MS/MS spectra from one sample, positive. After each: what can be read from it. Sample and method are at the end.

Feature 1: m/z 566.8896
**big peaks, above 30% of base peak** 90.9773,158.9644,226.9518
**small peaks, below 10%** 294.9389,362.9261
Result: Reads as inorganic or metal-containing ion. Elutes at 715 s.

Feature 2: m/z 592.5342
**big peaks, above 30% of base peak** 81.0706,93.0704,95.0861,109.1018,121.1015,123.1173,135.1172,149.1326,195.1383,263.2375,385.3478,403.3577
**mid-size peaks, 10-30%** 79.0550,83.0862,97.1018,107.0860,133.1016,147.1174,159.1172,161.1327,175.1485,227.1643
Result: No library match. No formula scored well. Small ions: 121.1015 C9H13+, 95.0861 C7H11+, 81.0706 C6H9+. Elutes at 716 s.

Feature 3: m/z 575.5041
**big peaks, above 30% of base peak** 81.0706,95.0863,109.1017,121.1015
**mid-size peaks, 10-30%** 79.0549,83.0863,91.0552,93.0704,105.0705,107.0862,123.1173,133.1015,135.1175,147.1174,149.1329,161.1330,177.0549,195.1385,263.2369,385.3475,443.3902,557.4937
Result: Fragments: 121.1015 C9H13+, 109.1017 C8H13+, 107.0862 C8H11+, 95.0863 C7H11+, 93.0704 C7H9+, 81.0706 C6H9+. Ion C37H67O4+, likely [M+H-H2O]+ of C37H68O5; structure open. Elutes at 716 s.

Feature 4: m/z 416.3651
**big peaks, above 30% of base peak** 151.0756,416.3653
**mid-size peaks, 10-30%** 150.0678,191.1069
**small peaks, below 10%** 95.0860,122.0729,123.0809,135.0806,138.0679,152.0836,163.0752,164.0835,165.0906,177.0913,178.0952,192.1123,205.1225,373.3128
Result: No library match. Formula candidates: C24H51NO2P+ (score 0.14, explains 95%). Elutes at 718 s.

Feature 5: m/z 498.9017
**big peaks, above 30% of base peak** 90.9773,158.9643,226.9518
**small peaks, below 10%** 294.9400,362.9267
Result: Reads as salt cluster ion (C7H3O10F6Na6+). Elutes at 718 s.

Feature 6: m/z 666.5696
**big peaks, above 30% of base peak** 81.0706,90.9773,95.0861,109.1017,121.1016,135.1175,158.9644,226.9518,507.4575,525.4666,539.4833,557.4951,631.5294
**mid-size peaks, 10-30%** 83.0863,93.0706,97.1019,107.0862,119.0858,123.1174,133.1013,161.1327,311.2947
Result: Fragment formulas: 557.4951 C37H65O3+, 109.1017 C8H13+, 95.0861 C7H11+, 81.0706 C6H9+. Ion formula probably C40H76NO6+. Elutes at 719 s.

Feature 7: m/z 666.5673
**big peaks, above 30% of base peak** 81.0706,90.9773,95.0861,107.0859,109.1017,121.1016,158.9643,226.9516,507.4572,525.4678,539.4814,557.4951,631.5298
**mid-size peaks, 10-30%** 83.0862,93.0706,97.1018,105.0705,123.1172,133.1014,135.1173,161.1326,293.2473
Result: Peaks explained: 631.5298 C40H71O5+, 557.4951 C37H65O3+, 121.1016 C9H13+, 109.1017 C8H13+, 95.0861 C7H11+, 81.0706 C6H9+. Ion formula probably C40H76NO6+. Elutes at 721 s.

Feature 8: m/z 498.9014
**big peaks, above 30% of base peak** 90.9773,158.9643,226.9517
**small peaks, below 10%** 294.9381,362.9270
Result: Reads as salt cluster ion (C7H3O10F6Na6+). Elutes at 724 s.

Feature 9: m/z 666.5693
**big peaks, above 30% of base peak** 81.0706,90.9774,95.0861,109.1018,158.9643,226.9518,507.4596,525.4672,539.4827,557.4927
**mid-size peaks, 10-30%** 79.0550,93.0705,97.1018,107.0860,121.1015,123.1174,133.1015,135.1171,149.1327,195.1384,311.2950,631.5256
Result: Fragments: 95.0861 C7H11+, 81.0706 C6H9+. Ion formula probably C40H76NO6+. Elutes at 725 s.

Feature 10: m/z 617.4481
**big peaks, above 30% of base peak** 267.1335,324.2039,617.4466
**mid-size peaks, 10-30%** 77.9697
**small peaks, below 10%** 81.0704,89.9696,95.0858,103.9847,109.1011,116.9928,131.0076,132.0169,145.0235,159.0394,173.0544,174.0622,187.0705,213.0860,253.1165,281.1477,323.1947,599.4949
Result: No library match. No formula scored well. Small ions: 95.0858 C7H11+, 81.0704 C6H9+. Elutes at 725 s.

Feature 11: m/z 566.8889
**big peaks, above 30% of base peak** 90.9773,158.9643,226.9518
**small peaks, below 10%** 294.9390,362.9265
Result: Reads as inorganic or metal-containing ion. Elutes at 730 s.

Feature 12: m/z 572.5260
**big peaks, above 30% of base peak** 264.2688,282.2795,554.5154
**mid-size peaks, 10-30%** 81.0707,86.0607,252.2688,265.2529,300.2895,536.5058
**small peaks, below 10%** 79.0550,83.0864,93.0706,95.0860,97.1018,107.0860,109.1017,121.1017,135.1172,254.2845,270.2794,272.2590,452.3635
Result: Main product ions: 554.5154 C34H68NO4+, 282.2795 C18H36NO+, 264.2688 C18H34N+. Tentatively the lipid Cer 34:0;O4 (C34H69NO5, [M+H]+). Elutes at 732 s.

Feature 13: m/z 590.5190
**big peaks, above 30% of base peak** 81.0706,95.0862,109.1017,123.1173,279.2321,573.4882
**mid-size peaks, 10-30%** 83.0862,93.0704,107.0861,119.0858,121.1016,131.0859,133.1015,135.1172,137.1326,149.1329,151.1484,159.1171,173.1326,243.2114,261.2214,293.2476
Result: Assigned ions: 95.0862 C7H11+, 81.0706 C6H9+. Ion C37H68NO4+, likely [M+NH4]+ of C37H64O4; structure open. Class: Fatty Acyls. Elutes at 732 s.
Candidates for C37H64O4 [M+NH4]+, with the chance of each: octadeca-9,12-dienoyloxymethyl octadeca-9,12-dienoate, CCCCCC=CCC=CCCCCCCCC(=O)OCOC(=O)CCCCCCCC=CCC=CCCCCC 0.06; CCCCCC=CCC=CCCCCCCCC(=O)OC(C=CCC=CCCCCCC)CCCCCCC(=O)O 0.04; not listed 0.90

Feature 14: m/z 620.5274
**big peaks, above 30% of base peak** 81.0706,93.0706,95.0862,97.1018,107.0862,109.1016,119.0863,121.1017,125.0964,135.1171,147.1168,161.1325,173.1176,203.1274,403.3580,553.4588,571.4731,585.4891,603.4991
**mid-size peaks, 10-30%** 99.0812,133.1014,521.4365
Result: Fragment formulas: 585.4891 C38H65O4+, 95.0862 C7H11+, 81.0706 C6H9+. Ion formula probably C38H70NO5+. Elutes at 732 s.

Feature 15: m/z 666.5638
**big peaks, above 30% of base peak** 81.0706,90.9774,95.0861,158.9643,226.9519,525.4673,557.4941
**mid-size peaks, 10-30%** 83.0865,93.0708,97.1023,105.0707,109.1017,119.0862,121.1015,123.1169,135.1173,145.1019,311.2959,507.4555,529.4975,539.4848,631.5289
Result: Fragment formulas: 95.0861 C7H11+, 81.0706 C6H9+. Ion formula probably C40H76NO6+. Elutes at 734 s.

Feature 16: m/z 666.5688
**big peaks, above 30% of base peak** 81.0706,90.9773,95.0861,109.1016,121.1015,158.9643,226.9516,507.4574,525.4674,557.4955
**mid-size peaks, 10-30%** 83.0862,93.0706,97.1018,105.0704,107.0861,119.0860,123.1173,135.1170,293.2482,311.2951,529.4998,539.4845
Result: Assigned ions: 557.4955 C37H65O3+, 135.1170 C10H15+, 121.1015 C9H13+, 109.1016 C8H13+, 95.0861 C7H11+, 81.0706 C6H9+. Ion formula probably C40H76NO6+. Elutes at 735 s.

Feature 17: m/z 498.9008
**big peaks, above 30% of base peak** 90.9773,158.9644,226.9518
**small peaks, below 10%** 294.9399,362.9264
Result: Reads as salt cluster ion (C7H3O10F6Na6+). Elutes at 737 s.

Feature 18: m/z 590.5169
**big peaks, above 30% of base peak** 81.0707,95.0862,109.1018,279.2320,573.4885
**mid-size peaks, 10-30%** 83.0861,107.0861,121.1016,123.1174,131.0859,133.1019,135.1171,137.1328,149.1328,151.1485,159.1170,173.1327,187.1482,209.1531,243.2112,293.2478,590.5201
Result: Fragment formulas: 95.0862 C7H11+, 81.0707 C6H9+. Ion C37H68NO4+, likely [M+NH4]+ of C37H64O4; structure open. Class: Fatty Acyls. Elutes at 738 s.
Candidates for C37H64O4 [M+NH4]+, with the chance of each: octadeca-9,12-dienoyloxymethyl octadeca-9,12-dienoate, CCCCCC=CCC=CCCCCCCCC(=O)OCOC(=O)CCCCCCCC=CCC=CCCCCC 0.06; CCCCCC=CCC=CCCCCCCCC(=O)OC(C=CCC=CCCCCCC)CCCCCCC(=O)O 0.04; not listed 0.90

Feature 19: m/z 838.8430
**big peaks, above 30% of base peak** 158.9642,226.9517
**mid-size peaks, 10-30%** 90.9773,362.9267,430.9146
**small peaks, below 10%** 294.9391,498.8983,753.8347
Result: Reads as salt cluster ion (C12H8O20F6Na11+). A better scan would help confirm this. Elutes at 739 s.

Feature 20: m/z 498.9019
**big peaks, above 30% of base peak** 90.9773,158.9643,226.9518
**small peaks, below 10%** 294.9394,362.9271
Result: Reads as salt cluster ion (C7H3O10F6Na6+). Elutes at 743 s.

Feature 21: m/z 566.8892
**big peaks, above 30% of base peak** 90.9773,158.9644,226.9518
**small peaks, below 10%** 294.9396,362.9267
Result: Reads as inorganic or metal-containing ion. Elutes at 743 s.

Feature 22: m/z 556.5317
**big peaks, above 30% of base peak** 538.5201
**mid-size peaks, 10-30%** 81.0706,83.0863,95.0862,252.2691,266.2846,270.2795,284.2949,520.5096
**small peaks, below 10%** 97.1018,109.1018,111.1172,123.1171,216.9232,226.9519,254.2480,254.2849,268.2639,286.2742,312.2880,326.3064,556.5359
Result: Probably Cer 34:0;O3, C34H69NO4, as [M+H]+. Elutes at 744 s.

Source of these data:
Organism or sample type: Mus musculus
MS platform: Q Exactive
Preparation in this study: Fecal samples extracted with methanol-water (4:1) with sulfadimethoxine internal standard; reverse-phase C18 LC-MS on Q Exactive, positive electrospray.
Sample metadata: extract: methanol-water (4:1); method: C18 reverse phase, positive ESI, Q Exactive; material: feces; health: healthy
Title: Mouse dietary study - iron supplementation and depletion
Keywords: Dietary study, iron, metals
Repository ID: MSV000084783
